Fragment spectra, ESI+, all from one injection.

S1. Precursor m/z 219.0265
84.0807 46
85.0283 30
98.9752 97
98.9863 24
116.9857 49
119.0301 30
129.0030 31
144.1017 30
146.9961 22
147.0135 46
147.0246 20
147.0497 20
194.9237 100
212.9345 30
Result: Low-mass fragments fit 85.0283 C4H5O2+. RT 19 s.

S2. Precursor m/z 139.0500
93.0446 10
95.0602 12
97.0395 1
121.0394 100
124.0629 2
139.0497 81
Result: Likely Urocanic acid, O=C(O)C=Cc1cnc[nH]1 (C6H6N2O2, [M+H]+). Likely class: Azoles. Confidence 0.81. RT 19 s.
Ranked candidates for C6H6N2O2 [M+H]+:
Urocanic acid, O=C(O)C=Cc1cnc[nH]1 0.81
other 0.19
Fragment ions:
93.0446 C5H5N2+
95.0602 C5H7N2+
121.0394 C6H5N2O+
139.0497 C6H7N2O2+ precursor

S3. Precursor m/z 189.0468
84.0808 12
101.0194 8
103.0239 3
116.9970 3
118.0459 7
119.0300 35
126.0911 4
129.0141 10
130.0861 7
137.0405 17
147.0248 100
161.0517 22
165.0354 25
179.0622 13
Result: Neutral losses: CO to 161.0517. RT 19 s.

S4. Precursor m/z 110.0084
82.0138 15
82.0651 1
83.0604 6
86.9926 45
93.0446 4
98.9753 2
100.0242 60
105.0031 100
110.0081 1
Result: Reads as magnesium adduct ion (MgC3H4NO2+). Confidence 0.96. RT 20 s.

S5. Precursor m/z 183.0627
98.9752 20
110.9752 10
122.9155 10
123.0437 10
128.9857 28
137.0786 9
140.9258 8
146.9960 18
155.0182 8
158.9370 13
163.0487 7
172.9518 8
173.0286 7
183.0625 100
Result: Unknown. RT 20 s.

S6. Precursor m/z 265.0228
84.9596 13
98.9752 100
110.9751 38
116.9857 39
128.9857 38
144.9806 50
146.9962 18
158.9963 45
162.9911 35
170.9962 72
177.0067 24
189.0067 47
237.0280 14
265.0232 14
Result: Reads as calcium adduct ion (CaC7H13O8+). Confidence 0.97. RT 21 s.

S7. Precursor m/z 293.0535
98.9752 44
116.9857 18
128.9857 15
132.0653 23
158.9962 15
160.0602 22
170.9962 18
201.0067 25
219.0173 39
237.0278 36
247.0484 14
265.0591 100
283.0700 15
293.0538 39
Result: Reads as calcium adduct ion (CaC9H17O8+). Confidence 0.96. RT 22 s.

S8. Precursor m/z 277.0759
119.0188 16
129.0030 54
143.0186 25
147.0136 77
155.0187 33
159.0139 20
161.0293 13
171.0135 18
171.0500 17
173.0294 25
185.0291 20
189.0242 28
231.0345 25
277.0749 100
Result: Neutral losses: C2H6O to 231.0345. RT 23 s.

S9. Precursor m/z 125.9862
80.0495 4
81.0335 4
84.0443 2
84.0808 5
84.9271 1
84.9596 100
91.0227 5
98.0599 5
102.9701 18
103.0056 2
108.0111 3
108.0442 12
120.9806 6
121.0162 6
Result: Reads as calcium adduct ion (CaC3H4NO2+). Confidence 0.65. RT 25 s.

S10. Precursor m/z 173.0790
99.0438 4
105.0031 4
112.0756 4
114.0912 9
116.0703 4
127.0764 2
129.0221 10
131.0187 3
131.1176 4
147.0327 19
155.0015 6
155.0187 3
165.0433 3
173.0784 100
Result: Low-mass fragments fit 116.0703 C5H10NO2+, 99.0438 C5H7O2+. RT 27 s.

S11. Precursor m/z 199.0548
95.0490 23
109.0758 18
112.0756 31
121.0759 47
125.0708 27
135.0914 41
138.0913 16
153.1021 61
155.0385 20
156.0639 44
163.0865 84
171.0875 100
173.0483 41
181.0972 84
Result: Low-mass fragments fit 135.0914 C8H11N2+, 125.0708 C6H9N2O+, 121.0759 C7H9N2+, 112.0756 C6H10NO+, 109.0758 C6H9N2+, 95.0490 C6H7O+. RT 27 s.

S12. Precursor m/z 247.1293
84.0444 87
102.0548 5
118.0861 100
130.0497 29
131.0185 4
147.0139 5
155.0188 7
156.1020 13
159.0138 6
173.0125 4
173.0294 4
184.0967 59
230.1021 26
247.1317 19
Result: Likely gamma-glutamylvaline, CC(C)C(NC(=O)CCC(N)C(=O)O)C(=O)O (C10H18N2O5, [M+H]+). Likely class: Carboxylic acids and derivatives. Confidence 0.71. RT 28 s.
Ranked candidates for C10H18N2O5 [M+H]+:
gamma-glutamylvaline, CC(C)C(NC(=O)CCC(N)C(=O)O)C(=O)O 0.71
2-amino-5-[[(1S)-1-carboxybutyl]amino]-5-oxopentanoic acid, CCCC(NC(=O)CCC(N)C(=O)O)C(=O)O 0.08
other 0.21
Fragment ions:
84.0444 C4H6NO+
102.0548 C4H8NO2+ from *CCC(N)C(=O)O
118.0861 C5H12NO2+ from *NC(C(=O)O)C(C)C
130.0497 C5H8NO3+ from *C(=O)CCC(N)C(=O)O
156.1020 C8H14NO2+
184.0967 C9H14NO3+
230.1021 C10H16NO5+

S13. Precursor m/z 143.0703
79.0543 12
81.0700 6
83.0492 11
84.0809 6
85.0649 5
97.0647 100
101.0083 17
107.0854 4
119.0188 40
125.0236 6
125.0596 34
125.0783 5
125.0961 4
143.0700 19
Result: C7H11O3+; most likely C7H10O3 as [M+H]+. No structure assigned. Confidence 0.70. RT 28 s.
Fragment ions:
79.0543 C6H7+
81.0700 C6H9+
83.0492 C5H7O+
85.0649 C5H9O+
97.0647 C6H9O+
125.0596 C7H9O2+
143.0700 C7H11O3+ precursor

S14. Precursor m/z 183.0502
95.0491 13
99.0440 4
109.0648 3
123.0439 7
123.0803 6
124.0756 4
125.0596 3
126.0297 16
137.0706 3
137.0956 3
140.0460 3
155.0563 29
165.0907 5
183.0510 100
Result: Best ion formula, uncertain: C6H7N4O3+. Confidence 0.68. RT 28 s.
Ranked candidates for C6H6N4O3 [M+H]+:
1-methyluric acid, Cn1c(=O)[nH]c2[nH]c(=O)[nH]c2c1=O 0.30
other 0.70
Fragment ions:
126.0297 C4H4N3O2+
140.0460 C5H6N3O2+
155.0563 C5H7N4O2+
183.0510 C6H7N4O3+ precursor

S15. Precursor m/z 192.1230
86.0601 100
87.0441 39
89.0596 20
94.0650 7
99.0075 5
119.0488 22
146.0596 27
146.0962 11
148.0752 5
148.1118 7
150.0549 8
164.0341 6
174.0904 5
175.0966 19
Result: Tentatively 2-(2-hydroxyethoxy)ethyl 4-aminobutanoate, NCCCC(=O)OCCOCCO (C8H17NO4, [M+H]+). Confidence 0.52. RT 29 s.
Ranked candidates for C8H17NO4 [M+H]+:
2-(2-hydroxyethoxy)ethyl 4-aminobutanoate, NCCCC(=O)OCCOCCO 0.52
other 0.48
Fragment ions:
86.0601 C4H8NO+
87.0441 C4H7O2+
89.0596 C4H9O2+
94.0650 C6H8N+
99.0075 C4H3O3+
175.0966 C8H15O4+

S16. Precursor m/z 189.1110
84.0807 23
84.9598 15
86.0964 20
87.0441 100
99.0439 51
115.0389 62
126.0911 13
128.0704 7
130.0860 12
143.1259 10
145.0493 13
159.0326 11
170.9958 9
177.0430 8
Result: Low-mass fragments fit 130.0860 C6H12NO2+, 128.0704 C6H10NO2+, 126.0911 C7H12NO+, 115.0389 C5H7O3+, 99.0439 C5H7O2+, 87.0441 C4H7O2+, 86.0964 C5H12N+, 84.0807 C5H10N+. Often a marker: 86.0964 (leucine or isoleucine immonium), 84.0807 (lysine or pipecolate immonium); isomers are possible. RT 29 s.

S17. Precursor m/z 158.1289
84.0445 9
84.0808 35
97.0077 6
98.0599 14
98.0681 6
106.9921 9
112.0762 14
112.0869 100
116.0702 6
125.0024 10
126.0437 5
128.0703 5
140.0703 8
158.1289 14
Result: C7H16N3O+; most likely C7H15N3O as [M+H]+. No structure assigned. Confidence 0.86. RT 29 s.
Fragment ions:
84.0445 C4H6NO+
84.0808 C5H10N+
98.0599 C5H8NO+
112.0762 C6H10NO+
112.0869 C5H10N3+
158.1289 C7H16N3O+ precursor

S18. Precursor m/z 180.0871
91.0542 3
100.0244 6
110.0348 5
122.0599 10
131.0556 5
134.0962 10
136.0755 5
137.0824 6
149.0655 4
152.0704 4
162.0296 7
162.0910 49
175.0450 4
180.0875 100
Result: Best ion formula, uncertain: C6H14NO5+. This scan alone may not settle the call. RT 31 s.

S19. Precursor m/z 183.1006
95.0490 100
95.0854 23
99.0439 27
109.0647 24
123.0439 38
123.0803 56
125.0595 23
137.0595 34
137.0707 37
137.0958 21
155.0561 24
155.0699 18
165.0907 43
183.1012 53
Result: C10H15O3+; most likely C10H14O3 as [M+H]+. No structure assigned. Confidence 0.83. RT 32 s.
Fragment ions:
95.0490 C6H7O+
95.0854 C7H11+
99.0439 C5H7O2+
109.0647 C7H9O+
123.0439 C7H7O2+
123.0803 C8H11O+
125.0595 C7H9O2+
137.0595 C8H9O2+
137.0958 C9H13O+
155.0699 C8H11O3+
165.0907 C10H13O2+
183.1012 C10H15O3+ precursor

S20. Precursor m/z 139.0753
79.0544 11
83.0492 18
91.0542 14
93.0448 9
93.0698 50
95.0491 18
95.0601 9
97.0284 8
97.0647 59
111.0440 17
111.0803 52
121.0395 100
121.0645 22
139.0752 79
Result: Composition C8H11O2+; not identified further. Confidence 1.00. RT 32 s.
Fragment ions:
79.0544 C6H7+
83.0492 C5H7O+
91.0542 C7H7+
93.0698 C7H9+
95.0491 C6H7O+
97.0284 C5H5O2+
97.0647 C6H9O+
111.0440 C6H7O2+
111.0803 C7H11O+
121.0645 C8H9O+
139.0752 C8H11O2+ precursor

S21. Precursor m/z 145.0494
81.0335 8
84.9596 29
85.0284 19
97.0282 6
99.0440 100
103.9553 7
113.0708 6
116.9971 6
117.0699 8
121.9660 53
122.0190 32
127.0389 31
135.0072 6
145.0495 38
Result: Composition C6H9O4+; not identified further. This scan alone may not settle the call. Confidence 0.96. RT 34 s.
Fragment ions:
81.0335 C5H5O+
85.0284 C4H5O2+
97.0282 C5H5O2+
99.0440 C5H7O2+
127.0389 C6H7O3+
145.0495 C6H9O4+ precursor

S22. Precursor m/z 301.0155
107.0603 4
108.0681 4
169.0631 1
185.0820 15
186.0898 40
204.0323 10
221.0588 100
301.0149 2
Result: Neutral losses: SO3 to 221.0588. Formula candidates: C10H10ClN4O3S+, score 0.40. RT 34 s.

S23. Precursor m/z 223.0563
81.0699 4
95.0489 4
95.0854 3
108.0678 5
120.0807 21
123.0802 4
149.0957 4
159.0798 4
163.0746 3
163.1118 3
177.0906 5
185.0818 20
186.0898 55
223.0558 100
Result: Low-mass fragments fit 123.0802 C8H11O+, 95.0854 C7H11+, 95.0489 C6H7O+, 81.0699 C6H9+. RT 35 s.

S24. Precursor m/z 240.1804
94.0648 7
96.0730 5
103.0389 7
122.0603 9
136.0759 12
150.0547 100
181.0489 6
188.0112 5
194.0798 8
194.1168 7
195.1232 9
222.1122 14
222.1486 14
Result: Composition C10H26NO5+; not identified further. This scan alone may not settle the call. Much of the strong signal is not assigned to this ion. RT 36 s.

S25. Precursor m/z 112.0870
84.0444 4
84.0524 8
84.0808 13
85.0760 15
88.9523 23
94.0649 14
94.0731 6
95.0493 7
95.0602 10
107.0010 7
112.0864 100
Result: C5H10N3+; most likely C5H9N3 as [M+H]+. No structure assigned. RT 37 s.

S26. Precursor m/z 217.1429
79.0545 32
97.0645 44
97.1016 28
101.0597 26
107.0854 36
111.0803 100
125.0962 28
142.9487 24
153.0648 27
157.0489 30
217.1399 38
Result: Likely 10-Methoxy-10-oxodecanoic acid, COC(=O)CCCCCCCCC(=O)O or a close isomer (C11H20O4, [M+H]+). Confidence 0.86. RT 42 s.
Ranked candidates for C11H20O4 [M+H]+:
azelaic acid monoethyl ester, CCOC(=O)CCCCCCCC(=O)O 0.09
Undecanedioic acid, O=C(O)CCCCCCCCCC(=O)O 0.08
10-Methoxy-10-oxodecanoic acid, COC(=O)CCCCCCCCC(=O)O 0.07
other 0.76
Fragment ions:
79.0545 C6H7+
97.0645 C6H9O+
97.1016 C7H13+
101.0597 C5H9O2+
107.0854 C8H11+
111.0803 C7H11O+
125.0962 C8H13O+

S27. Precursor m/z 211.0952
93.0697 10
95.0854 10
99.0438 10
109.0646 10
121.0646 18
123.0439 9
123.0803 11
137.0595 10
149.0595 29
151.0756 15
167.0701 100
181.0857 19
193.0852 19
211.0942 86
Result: Neutral losses: H2O to 193.0852, CH2O to 181.0857. Formula candidates: C11H15O4+, score 0.89. If C11H15O4+: fragments: 193.0852 C11H13O3+, 181.0857 C10H13O3+, 167.0701 C9H11O3+, 151.0756 C9H11O2+, 149.0595 C9H9O2+, 137.0595 C8H9O2+, 123.0803 C8H11O+, 123.0439 C7H7O2+, 121.0646 C8H9O+, 109.0646 C7H9O+, 99.0438 C5H7O2+, 95.0854 C7H11+, 93.0697 C7H9+. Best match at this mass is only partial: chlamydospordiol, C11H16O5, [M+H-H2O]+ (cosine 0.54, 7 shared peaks). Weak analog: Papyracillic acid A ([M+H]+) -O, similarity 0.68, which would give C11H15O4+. RT 42 s.

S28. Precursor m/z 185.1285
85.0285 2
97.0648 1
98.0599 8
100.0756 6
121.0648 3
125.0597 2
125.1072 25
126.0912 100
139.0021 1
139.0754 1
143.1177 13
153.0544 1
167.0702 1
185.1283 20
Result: Likely N-[3-(2-oxopyrrolidin-1-yl)propyl]acetamide, CC(=O)NCCCN1CCCC1=O (C9H16N2O2, [M+H]+). Confidence 0.76. RT 42 s.
Ranked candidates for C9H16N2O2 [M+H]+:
N-[3-(2-oxopyrrolidin-1-yl)propyl]acetamide, CC(=O)NCCCN1CCCC1=O 0.76
other 0.24
Fragment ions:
98.0599 C5H8NO+
100.0756 C5H10NO+
125.1072 C7H13N2+
126.0912 C7H12NO+ from *CCCN1CCCC1=O
143.1177 C7H15N2O+
185.1283 C9H17N2O2+ precursor

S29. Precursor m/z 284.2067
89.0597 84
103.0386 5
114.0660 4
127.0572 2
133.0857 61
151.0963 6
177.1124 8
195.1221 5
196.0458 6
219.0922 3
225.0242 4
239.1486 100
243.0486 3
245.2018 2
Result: Tentatively 3,6,9,12,15-Pentaoxaheptadecan-1-ol, CCOCCOCCOCCOCCOCCO (C12H26O6, [M+NH4]+). Confidence 0.54. RT 45 s.
Ranked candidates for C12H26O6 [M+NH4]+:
3,6,9,12,15-Pentaoxaheptadecan-1-ol, CCOCCOCCOCCOCCOCCO 0.54
other 0.46
Fragment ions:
89.0597 C4H9O2+
103.0386 C4H7O3+
133.0857 C6H13O3+
151.0963 C6H15O4+
195.1221 C8H19O5+
239.1486 C10H23O6+

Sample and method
Species named by the depositors: Homo sapiens
Mass spectrometer: Q Exactive
Material: surface swab
Extract: ethanol
Setting: house
Data set: Homechem LCMS data
